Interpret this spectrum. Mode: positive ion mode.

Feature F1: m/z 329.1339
70.065	428	C4H8N+
89.060	209	C4H9O2+
112.076	169	C6H10NO+
179.082	335	C9H11N2O2+
180.066	344	C9H10NO3+
195.065	236	C10H11O4+
221.092	298	C11H13N2O3+
223.060	999	C11H11O5+
224.064	192
283.081	380	C13H15O7+ loss of CH6N2
Annotation: Tentative composition C14H21N2O7+. RT 1.1 min.

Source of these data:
Source given for the study: environmental samples
Instrument: Q Exactive
Study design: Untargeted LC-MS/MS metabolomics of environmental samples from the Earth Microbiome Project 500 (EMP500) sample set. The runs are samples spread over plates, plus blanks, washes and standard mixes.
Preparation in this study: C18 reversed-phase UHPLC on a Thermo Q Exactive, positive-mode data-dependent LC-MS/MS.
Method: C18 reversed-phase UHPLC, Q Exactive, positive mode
Project: EMP 500 Metabolomics
